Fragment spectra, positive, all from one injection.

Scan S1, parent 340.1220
> picco 70.0654: 36
> picco 84.0809: 45
> picco 85.0285: 47 C4H5O2+
> picco 86.0965: 97
> picco 130.0863: 38
> picco 132.1018: 100
> picco 147.1127: 37
> picco 157.0496: 36 C7H9O4+
> picco 160.1333: 32 C8H18NO2+
> picco 171.0653: 60 C8H11O4+
Call: Tentative composition C12H22NO10+. A better scan would help confirm this. tR 0.4 min.

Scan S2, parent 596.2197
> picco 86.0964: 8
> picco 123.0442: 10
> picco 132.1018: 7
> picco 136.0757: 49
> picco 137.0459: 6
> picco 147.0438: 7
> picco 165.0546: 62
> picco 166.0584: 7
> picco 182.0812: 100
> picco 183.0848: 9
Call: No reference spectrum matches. No formula scored well. Small ions: 136.0757 C8H10NO+, 123.0442 C7H7O2+, 86.0964 C5H12N+. Commonly read as 136.0757 (tyrosine immonium), though other structures fit. tR 0.4 min.

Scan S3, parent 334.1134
> picco 60.0449: 33 C2H6NO+
> picco 70.0654: 30 C4H8N+
> picco 84.0810: 36 C5H10N+
> picco 86.0965: 68 C5H12N+
> picco 151.0390: 56 C8H7O3+
> picco 173.1285: 72
> picco 179.0339: 100 C9H7O4+
> picco 187.1441: 91
> picco 201.1232: 40
> picco 316.1025: 30 C13H18NO8+ (H2O lost)
Call: Tentative composition C13H20NO9+. tR 0.5 min.
Possible structures (probability): 5-N-Acetyl-9-O-acetyl-2-deoxy-2,3-didehydro-neuraminic acid, CC(=O)NC1C(O)C=C(C(=O)O)OC1C(O)C(O)COC(C)=O as [M+H]+ 0.11; CC(=O)N(C(C)=O)C1C(O)C=C(C(=O)O)OC1C(O)C(O)CO as [M+H]+ 0.06; CC(=O)NC1C(O)CC2(O)OC1C(C(O)COC(C)=O)OC2=O as [M+H]+ 0.04; N-Acetyl-9-O-acetylneuraminic acid, CC(=O)NC1C(O)CC(O)(C(=O)O)OC1C(O)C(O)COC(C)=O as [M+H-H2O]+ 0.04; something else 0.75

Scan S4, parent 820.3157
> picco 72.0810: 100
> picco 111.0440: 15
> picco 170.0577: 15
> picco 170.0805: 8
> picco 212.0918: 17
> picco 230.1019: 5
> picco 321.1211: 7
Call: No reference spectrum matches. No formula scored well. Small ions: 111.0440 C6H7O2+, 72.0810 C4H10N+. tR 0.5 min.

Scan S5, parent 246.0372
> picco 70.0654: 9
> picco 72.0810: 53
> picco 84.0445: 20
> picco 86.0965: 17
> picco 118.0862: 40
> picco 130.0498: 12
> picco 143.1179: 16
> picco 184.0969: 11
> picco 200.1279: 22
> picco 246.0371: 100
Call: Ion formula C10H9NNaO5+; adduct and structure open. This ion alone may not settle the call. Much of the strong signal is not assigned to this ion. tR 0.5 min.

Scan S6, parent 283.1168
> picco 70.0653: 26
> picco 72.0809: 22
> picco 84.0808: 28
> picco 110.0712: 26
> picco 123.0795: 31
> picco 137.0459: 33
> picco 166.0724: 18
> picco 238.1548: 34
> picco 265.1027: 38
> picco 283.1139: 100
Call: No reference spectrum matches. No formula scored well. Small ions: 84.0808 C5H10N+, 72.0809 C4H10N+, 70.0653 C4H8N+. Commonly read as 84.0808 (lysine or pipecolate immonium), 70.0653 (proline immonium), though other structures fit. tR 0.6 min.

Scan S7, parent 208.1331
> picco 60.0812: 12 C3H10N+ protonated trimethylamine
> picco 84.9598: 13
> picco 103.0542: 13 C8H7+
> picco 107.0491: 11 C7H7O+
> picco 131.0491: 33 C9H7O+ (C3H11NO lost)
> picco 132.0525: 4
> picco 143.9968: 5
> picco 149.0597: 14 C9H9O2+ (C3H9N lost)
> picco 184.9694: 5
> picco 208.1331: 100 precursor
Call: Likely Phenylalanine betaine, C[N+](C)(C)C(Cc1ccccc1)C(=O)[O-] (C12H18NO2, [M]+). tR 0.6 min.
Possible structures for C12H17NO2 [M]+ (probability): Phenylalanine betaine, C[N+](C)(C)C(Cc1ccccc1)C(=O)[O-] 0.79; something else 0.21

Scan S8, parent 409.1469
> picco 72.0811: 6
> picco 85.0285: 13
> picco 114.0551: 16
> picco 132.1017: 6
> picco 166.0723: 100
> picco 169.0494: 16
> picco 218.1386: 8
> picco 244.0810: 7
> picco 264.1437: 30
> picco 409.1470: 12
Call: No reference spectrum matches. No formula scored well. Small ions: 114.0551 C5H8NO2+, 85.0285 C4H5O2+, 72.0811 C4H10N+. tR 0.7 min.

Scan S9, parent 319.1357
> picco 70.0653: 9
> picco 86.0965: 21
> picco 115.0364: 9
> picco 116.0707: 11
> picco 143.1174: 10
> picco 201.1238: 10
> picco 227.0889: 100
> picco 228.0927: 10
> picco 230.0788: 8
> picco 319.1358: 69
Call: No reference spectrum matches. No formula scored well. Small ions: 116.0707 C5H10NO2+, 86.0965 C5H12N+, 70.0653 C4H8N+. Commonly read as 86.0965 (leucine or isoleucine immonium), though other structures fit. tR 0.7 min.

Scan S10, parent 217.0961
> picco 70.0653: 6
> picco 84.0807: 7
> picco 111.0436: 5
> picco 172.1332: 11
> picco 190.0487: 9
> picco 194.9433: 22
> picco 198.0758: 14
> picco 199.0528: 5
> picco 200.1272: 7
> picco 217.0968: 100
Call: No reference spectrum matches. No formula scored well. Small ions: 84.0807 C5H10N+, 70.0653 C4H8N+. Commonly read as 84.0807 (lysine or pipecolate immonium), 70.0653 (proline immonium), though other structures fit. tR 0.7 min.

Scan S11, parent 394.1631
> picco 70.0654: 100 C4H8N+
> picco 136.0753: 22 C8H10NO+
> picco 167.0815: 10 C8H11N2O2+
> picco 185.0918: 33 C8H13N2O3+
> picco 196.0609: 5 C9H10NO4+
> picco 213.0871: 17 C9H13N2O4+
> picco 231.0974: 13 C9H15N2O5+
> picco 279.1346: 19 C14H19N2O4+
> picco 317.1132: 6 C16H17N2O5+ (C2H7NO2 lost)
> picco 394.1599: 6 precursor
Call: [M+H]+ of C18H23N3O7; a weak lead is Asp-Pro-Tyr, NC(CC(=O)O)C(=O)N1CCCC1C(=O)NC(Cc1ccc(O)cc1)C(=O)O or something close to it. tR 0.7 min.
Possible structures for C18H23N3O7 [M+H]+ (probability): Asp-Pro-Tyr, NC(CC(=O)O)C(=O)N1CCCC1C(=O)NC(Cc1ccc(O)cc1)C(=O)O 0.38; Asp-Tyr-Pro, NC(CC(=O)O)C(=O)NC(Cc1ccc(O)cc1)C(=O)N1CCCC1C(=O)O 0.03; something else 0.59

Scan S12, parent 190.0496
> picco 86.0964: 11
> picco 128.0493: 6 C9H6N+ (CH2O3 lost)
> picco 132.1018: 8
> picco 143.1177: 5
> picco 146.0599: 100 C9H8NO+ (CO2 lost)
> picco 147.0633: 10
Call: Likely formula C10H7NO3 ([M+H]+, ion C10H8NO3+). tR 0.7 min.

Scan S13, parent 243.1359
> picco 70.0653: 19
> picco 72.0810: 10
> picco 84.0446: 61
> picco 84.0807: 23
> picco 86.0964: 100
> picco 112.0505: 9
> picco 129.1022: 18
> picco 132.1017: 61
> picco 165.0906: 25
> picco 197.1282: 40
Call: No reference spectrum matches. No formula scored well. Small ions: 86.0964 C5H12N+, 84.0807 C5H10N+, 84.0446 C4H6NO+, 72.0810 C4H10N+, 70.0653 C4H8N+. Commonly read as 86.0964 (leucine or isoleucine immonium), 84.0807 (lysine or pipecolate immonium), 84.0446 (glutamate or glutamine fragment), though other structures fit. tR 0.7 min.

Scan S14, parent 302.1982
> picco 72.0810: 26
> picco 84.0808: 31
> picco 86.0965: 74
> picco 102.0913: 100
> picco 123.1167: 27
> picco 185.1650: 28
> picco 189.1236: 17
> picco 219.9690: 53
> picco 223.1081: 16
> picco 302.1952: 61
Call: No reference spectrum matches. No formula scored well. Small ions: 123.1167 C9H15+, 86.0965 C5H12N+, 84.0808 C5H10N+, 72.0810 C4H10N+. Commonly read as 86.0965 (leucine or isoleucine immonium), 84.0808 (lysine or pipecolate immonium), though other structures fit. tR 0.8 min.

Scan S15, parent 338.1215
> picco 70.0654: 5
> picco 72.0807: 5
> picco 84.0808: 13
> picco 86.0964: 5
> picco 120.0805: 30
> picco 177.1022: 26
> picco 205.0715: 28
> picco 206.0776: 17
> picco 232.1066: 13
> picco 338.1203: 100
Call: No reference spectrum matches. No formula scored well. Small ions: 120.0805 C8H10N+, 86.0964 C5H12N+, 84.0808 C5H10N+, 72.0807 C4H10N+, 70.0654 C4H8N+. Commonly read as 120.0805 (phenylalanine immonium), 86.0964 (leucine or isoleucine immonium), 84.0808 (lysine or pipecolate immonium), though other structures fit. tR 0.8 min.

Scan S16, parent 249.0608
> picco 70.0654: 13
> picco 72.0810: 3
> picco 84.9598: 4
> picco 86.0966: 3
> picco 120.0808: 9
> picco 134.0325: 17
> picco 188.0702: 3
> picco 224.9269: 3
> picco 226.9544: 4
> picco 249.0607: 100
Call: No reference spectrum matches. No formula scored well. Small ions: 70.0654 C4H8N+. Commonly read as 70.0654 (proline immonium), though other structures fit. tR 1.0 min.

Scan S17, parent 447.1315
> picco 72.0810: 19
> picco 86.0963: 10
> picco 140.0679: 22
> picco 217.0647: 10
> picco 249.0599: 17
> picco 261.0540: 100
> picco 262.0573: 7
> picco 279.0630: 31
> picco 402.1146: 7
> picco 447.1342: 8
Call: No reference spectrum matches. No formula scored well. Small ions: 86.0963 C5H12N+, 72.0810 C4H10N+. tR 1.0 min.

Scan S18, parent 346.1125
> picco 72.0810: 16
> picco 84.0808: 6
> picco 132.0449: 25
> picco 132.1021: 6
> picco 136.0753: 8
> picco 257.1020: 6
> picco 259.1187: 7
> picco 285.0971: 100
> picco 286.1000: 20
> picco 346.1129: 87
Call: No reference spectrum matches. No formula scored well. Small ions: 132.1021 C6H14NO2+, 84.0808 C5H10N+, 72.0810 C4H10N+. tR 1.1 min.

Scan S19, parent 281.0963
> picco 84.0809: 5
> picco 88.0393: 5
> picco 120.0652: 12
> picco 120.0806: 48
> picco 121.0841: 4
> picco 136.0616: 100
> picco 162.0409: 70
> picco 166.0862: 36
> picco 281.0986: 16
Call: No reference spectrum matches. No formula scored well. Small ions: 120.0806 C8H10N+, 120.0652 C4H10NO3+, 84.0809 C5H10N+. Commonly read as 120.0806 (phenylalanine immonium), though other structures fit. tR 1.1 min.

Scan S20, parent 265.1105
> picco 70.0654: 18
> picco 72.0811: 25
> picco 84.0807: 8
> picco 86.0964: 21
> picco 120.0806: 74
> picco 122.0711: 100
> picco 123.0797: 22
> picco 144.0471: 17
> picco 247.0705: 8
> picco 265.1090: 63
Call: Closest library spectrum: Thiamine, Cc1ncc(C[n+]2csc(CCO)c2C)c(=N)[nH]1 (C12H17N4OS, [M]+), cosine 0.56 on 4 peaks; too weak to name it. No formula scored well. Small ions: 122.0711 C6H8N3+, 120.0806 C8H10N+, 86.0964 C5H12N+, 84.0807 C5H10N+, 72.0811 C4H10N+, 70.0654 C4H8N+. Commonly read as 120.0806 (phenylalanine immonium), 86.0964 (leucine or isoleucine immonium), 70.0654 (proline immonium), though other structures fit. tR 1.6 min.

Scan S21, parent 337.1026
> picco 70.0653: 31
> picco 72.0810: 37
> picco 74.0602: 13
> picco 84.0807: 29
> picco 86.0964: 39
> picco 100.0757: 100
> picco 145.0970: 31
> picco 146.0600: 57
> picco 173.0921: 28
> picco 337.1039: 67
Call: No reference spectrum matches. No formula scored well. Small ions: 86.0964 C5H12N+, 84.0807 C5H10N+, 74.0602 C3H8NO+, 72.0810 C4H10N+, 70.0653 C4H8N+. Commonly read as 86.0964 (leucine or isoleucine immonium), 84.0807 (lysine or pipecolate immonium), 70.0653 (proline immonium), though other structures fit. tR 1.6 min.

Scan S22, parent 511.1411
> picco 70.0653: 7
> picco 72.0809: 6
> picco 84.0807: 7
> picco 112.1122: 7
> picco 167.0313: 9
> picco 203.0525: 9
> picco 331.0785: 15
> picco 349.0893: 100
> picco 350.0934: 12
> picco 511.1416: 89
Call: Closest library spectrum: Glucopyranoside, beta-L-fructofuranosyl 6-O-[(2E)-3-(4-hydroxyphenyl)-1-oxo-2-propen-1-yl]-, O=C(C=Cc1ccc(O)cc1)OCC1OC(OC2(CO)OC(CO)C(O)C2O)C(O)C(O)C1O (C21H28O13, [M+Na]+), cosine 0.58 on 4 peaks; too weak to name it. No formula scored well. Precursor loses C6H10O5 to 349.0893, C6H12O6 to 331.0785. Small ions: 112.1122 C7H14N+, 84.0807 C5H10N+, 72.0809 C4H10N+, 70.0653 C4H8N+. tR 1.6 min.

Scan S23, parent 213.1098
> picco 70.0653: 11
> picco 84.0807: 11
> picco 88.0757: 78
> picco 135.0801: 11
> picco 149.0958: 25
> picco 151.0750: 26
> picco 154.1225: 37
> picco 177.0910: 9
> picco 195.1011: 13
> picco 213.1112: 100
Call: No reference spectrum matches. No formula scored well. Small ions: 88.0757 C4H10NO+, 84.0807 C5H10N+, 70.0653 C4H8N+. tR 1.6 min.

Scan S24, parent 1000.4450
> picco 86.0965: 94 C5H12N+
> picco 135.0441: 35
> picco 177.0870: 68 C6H13N2O4+
> picco 181.0492: 100
> picco 196.0969: 56
> picco 201.1231: 84 C9H17N2O3+
> picco 240.0868: 42
> picco 290.1690: 42
> picco 299.1228: 49
> picco 317.1342: 61
Call: Likely formula C19H33N5O8S ([2M+NH4]+, ion C38H70N11O16S2+). This ion alone may not settle the call. tR 1.6 min.

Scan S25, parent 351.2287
> picco 70.0654: 78 C4H8N+
> picco 72.0809: 22 C4H10N+
> picco 84.0809: 100 C5H10N+
> picco 86.0964: 41 C5H12N+
> picco 129.1019: 24 C6H13N2O+
> picco 130.0858: 35 C6H12NO2+
> picco 203.1023: 13 C8H15N2O4+
> picco 204.1378: 27 C13H18NO+
> picco 222.1483: 51 C13H20NO2+
> picco 351.2290: 64 precursor
Call: Likely formula C19H30N2O4 ([M+H]+, ion C19H31N2O4+). tR 1.6 min.

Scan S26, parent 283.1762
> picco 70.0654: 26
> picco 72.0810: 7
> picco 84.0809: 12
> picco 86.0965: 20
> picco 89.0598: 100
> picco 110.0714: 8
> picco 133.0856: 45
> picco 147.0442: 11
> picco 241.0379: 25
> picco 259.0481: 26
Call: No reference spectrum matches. Candidate ion formulas, none certain: C13H23N4O3+ (score 0.26, explains 69%). Small ions: 89.0598 C4H9O2+, 86.0965 C5H12N+, 84.0809 C5H10N+, 72.0810 C4H10N+, 70.0654 C4H8N+. Commonly read as 89.0598 (polyethylene glycol unit), 86.0965 (leucine or isoleucine immonium), 70.0654 (proline immonium), though other structures fit. tR 1.7 min.

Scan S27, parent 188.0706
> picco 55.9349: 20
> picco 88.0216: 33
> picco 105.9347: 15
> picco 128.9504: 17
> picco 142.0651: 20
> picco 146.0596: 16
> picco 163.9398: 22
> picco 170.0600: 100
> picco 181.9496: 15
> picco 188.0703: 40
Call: Ion formula C11H10NO2+; adduct and structure open. Possibly formed in the source. tR 1.7 min.

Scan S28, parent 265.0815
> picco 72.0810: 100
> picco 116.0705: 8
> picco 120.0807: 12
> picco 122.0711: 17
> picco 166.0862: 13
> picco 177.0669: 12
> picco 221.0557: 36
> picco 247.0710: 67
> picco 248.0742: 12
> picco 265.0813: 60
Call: Tentative composition C12H13N2O5+. tR 1.7 min.

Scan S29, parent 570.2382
> picco 72.0810: 16 C4H10N+
> picco 85.0282: 12 C4H5O2+
> picco 86.0963: 16 C5H12N+
> picco 87.0442: 16 C4H7O2+
> picco 115.0387: 12 C5H7O3+
> picco 132.1017: 20 C6H14NO2+
> picco 174.1124: 14 C8H16NO3+
> picco 218.1384: 20 C10H20NO4+
> picco 264.1439: 100 C11H22NO6+
> picco 265.1469: 15
Call: Likely formula C23H39NO15 ([M+H]+, ion C23H40NO15+). tR 1.7 min.

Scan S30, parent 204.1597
> picco 60.0448: 17 C2H6NO+
> picco 86.0965: 26 C5H12N+
> picco 126.0548: 20
> picco 138.0550: 16
> picco 139.0752: 20
> picco 143.1180: 20
> picco 144.1382: 100 C8H18NO+ (C2H4O2 lost)
> picco 146.1173: 16 C7H16NO2+ (C3H6O lost)
> picco 188.0709: 17
> picco 204.1591: 32 precursor
Call: Likely formula C10H21NO3 ([M+H]+, ion C10H22NO3+). tR 1.7 min.

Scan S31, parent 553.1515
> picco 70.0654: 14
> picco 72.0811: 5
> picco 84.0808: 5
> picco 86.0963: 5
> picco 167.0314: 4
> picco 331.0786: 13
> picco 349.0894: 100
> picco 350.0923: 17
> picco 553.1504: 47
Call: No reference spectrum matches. No formula scored well. Small ions: 84.0808 C5H10N+, 70.0654 C4H8N+. tR 1.9 min.

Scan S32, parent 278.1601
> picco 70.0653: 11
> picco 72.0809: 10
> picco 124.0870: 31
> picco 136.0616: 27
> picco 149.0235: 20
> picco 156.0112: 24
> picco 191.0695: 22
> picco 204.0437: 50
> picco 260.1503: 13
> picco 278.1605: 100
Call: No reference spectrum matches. No formula scored well. Precursor loses H2O to 260.1503. Small ions: 72.0809 C4H10N+, 70.0653 C4H8N+. Commonly read as 70.0653 (proline immonium), though other structures fit. tR 1.9 min.

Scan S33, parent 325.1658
> picco 70.0655: 61 C4H8N+
> picco 84.0807: 55 C5H10N+
> picco 86.0968: 18 C5H12N+
> picco 110.0712: 27 C5H8N3+
> picco 181.0966: 13 C9H13N2O2+
> picco 191.0816: 51 C10H11N2O2+
> picco 273.1322: 31
> picco 290.1479: 13
> picco 307.1541: 64 C18H19N4O+ (H2O lost)
> picco 325.1643: 100 precursor
Call: Tentative composition C18H21N4O2+. tR 2.0 min.

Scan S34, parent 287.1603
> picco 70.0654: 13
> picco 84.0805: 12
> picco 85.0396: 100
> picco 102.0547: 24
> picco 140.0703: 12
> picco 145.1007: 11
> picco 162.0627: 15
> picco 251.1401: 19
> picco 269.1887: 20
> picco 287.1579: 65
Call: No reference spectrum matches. Candidate ion formulas, none certain: C13H23N2O5+ (score 0.80, explains 86%). If right, neutral C13H22N2O5, [M+H]+. If C13H23N2O5+: fragment formulas: 251.1401 C13H19N2O3+, 145.1007 C11H13+, 140.0703 C7H10NO2+, 102.0547 C4H8NO2+, 85.0396 C3H5N2O+, 84.0805 C5H10N+, 70.0654 C4H8N+. Precursor loses 2 H2O to 251.1401, C8H13NO5 to 84.0805. tR 2.1 min.

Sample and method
Organism or sample type: Mus musculus
Acquired on: Q Exactive
Preparation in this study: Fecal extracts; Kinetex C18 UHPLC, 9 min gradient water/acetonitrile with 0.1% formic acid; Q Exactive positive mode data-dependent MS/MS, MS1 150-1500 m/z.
Material: feces
Strain: C57BL/6N
Method: C18 UHPLC, Q Exactive, positive mode
Data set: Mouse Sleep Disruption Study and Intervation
